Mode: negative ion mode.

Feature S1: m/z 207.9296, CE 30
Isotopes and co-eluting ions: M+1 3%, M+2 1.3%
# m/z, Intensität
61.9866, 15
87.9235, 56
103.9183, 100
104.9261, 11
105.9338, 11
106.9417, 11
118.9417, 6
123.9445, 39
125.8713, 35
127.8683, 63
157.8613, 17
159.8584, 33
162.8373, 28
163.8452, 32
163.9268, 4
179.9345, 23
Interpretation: Likely inorganic or metal-containing ion. Confidence 0.80. RT 6.5 min.

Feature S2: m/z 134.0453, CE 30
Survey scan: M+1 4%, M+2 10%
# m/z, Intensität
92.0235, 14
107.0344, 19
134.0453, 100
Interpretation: Ion formula C4H8NO4-; adduct and structure open. This scan alone may not settle the call. Confidence 0.96. RT 6.5 min.
Peak assignments: 134.0453 C4H8NO4- (precursor) | 107.0344 C3H7O4- (loss of HCN)
Chance of each structure: 10% Lactamide, CC(O)C(N)=O as [M+HCOO]- | 3% 4-Hydroxy-threonine, NC(C(=O)O)C(O)CO as [M-H]- | 87% something else

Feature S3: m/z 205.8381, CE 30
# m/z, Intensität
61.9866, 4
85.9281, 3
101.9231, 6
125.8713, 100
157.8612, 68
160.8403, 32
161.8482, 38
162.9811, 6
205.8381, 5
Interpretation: Likely inorganic or metal-containing ion. Confidence 0.80. RT 6.5 min.

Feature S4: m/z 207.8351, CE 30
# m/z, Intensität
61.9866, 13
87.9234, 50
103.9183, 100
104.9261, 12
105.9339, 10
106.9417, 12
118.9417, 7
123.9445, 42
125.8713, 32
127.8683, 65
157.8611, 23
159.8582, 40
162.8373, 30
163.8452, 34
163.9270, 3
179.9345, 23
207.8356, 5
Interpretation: Likely inorganic or metal-containing ion. Confidence 0.80. The spectrum may be mixed. RT 6.5 min.

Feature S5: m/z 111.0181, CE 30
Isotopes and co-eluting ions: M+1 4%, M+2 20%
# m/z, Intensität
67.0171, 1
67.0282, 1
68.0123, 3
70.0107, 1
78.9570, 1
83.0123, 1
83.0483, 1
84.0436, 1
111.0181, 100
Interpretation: Mass differences fit HNCO to 68.0123, CO2 to 67.0282. Formula: undetermined. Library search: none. RT 6.5 min.

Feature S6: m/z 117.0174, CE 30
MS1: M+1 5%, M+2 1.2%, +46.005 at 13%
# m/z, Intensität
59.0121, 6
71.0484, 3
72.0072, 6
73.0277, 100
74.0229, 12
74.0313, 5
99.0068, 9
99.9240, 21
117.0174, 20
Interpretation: Likely inorganic or metal-containing ion. This scan alone may not settle the call. Confidence 0.78. RT 6.5 min.

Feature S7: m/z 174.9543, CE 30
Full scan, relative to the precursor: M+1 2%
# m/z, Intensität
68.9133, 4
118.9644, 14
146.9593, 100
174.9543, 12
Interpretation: Probably not a sample metabolite as such: calcium adduct ion, CaC3H3O6-. Confidence 0.89. RT 6.5 min.

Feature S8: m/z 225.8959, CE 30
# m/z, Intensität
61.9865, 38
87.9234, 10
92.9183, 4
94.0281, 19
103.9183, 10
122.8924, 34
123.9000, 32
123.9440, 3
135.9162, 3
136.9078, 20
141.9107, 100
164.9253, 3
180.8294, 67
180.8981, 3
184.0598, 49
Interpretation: Likely inorganic or metal-containing ion. Confidence 0.80. RT 6.5 min.

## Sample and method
Sample origin: Homo sapiens
Treatment: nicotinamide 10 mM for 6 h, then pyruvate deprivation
Method: negative mode, HSS T3 reversed phase
Strain: RKO
Time: 72 h pyruvate deprivation
Material: colorectal cancer cells
Genotype: wild type (negative control shRNA)
Study: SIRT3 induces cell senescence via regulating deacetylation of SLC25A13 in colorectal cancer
